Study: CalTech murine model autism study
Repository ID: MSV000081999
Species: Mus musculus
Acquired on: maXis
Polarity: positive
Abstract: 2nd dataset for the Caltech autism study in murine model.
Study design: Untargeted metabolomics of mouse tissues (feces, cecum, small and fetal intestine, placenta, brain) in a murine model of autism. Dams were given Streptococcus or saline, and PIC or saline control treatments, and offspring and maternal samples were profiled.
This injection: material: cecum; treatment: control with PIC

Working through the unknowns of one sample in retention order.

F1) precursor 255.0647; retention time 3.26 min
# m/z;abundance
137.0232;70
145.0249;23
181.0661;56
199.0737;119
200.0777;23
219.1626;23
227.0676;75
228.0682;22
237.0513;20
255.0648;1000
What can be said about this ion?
[M+H]+ of C15H10O4; a weak lead is Daidzein, O=c1c(-c2ccc(O)cc2)coc2cc(O)ccc12 or something close to it.

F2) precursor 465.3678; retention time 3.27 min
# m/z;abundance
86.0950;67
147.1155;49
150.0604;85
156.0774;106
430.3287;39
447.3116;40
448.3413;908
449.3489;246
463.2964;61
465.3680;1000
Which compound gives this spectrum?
Ion formula probably C27H49N2O4+. Class: Steroids and steroid derivatives. A better scan would help confirm this.
Chance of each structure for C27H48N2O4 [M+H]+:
  11% CC(CCC(=O)NCCCN)C1CCC2C3C(O)C(O)C4CC(O)CCC4(C)C3CCC12C (in silico)
  3% CC(CCC(=O)NCCCN)C1C(O)CC2C3C(O)CC4CC(O)CCC4(C)C3CCC21C (in silico)
  86% none of these
Fragment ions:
  m/z 147.1155 C11H15+
  m/z 430.3287 C27H44NO3+
  m/z 448.3413 C27H46NO4+
  m/z 465.3680 precursor

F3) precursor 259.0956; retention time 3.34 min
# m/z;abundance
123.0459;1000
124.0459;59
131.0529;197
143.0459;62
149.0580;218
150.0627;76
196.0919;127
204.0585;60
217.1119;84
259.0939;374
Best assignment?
Ion formula probably C15H15O4+. Much of the strong signal is not assigned to this ion.

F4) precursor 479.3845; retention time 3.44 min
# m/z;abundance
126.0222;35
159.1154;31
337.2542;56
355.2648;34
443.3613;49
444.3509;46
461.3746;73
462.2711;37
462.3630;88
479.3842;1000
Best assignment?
Ion C28H51N2O4+, likely [M+H]+ of C28H50N2O4; structure open.

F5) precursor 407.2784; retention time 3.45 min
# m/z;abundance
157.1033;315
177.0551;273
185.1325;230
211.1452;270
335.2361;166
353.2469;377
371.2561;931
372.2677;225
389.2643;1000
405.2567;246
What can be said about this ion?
Ion C24H39O5+, likely [M+H]+ of C24H38O5; structure open.

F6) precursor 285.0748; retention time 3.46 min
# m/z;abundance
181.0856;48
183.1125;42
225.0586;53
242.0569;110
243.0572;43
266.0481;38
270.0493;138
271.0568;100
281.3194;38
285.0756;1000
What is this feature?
Ion C16H13O5+, likely [M+H]+ of C16H12O5; structure open.

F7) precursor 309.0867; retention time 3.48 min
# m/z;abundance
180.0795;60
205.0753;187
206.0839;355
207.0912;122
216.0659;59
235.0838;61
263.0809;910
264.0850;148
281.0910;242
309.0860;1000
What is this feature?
[M+H]+ of C17H12N2O4; best candidate, uncertain: Flazin, O=C(O)c1cc2c([nH]c3ccccc32)c(-c2ccc(CO)o2)n1.
Chance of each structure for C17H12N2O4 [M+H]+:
  51% Flazin, O=C(O)c1cc2c([nH]c3ccccc32)c(-c2ccc(CO)o2)n1
  3% O=C1c2ncccc2-c2[nH]c(=O)c3cc(CO)c(CO)cc3c21
  46% none of these
Fragment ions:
  m/z 180.0795 C13H10N+
  m/z 205.0753 C14H9N2+
  m/z 207.0912 C14H11N2+
  m/z 216.0659 C12H10NO3+
  m/z 263.0809 C16H11N2O2+
  m/z 281.0910 C16H13N2O3+
  m/z 309.0860 precursor

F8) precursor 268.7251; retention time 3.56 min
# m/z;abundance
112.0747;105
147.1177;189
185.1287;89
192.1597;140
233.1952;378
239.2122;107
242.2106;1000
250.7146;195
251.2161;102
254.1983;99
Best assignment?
Precursor loses H2O to 250.7146.
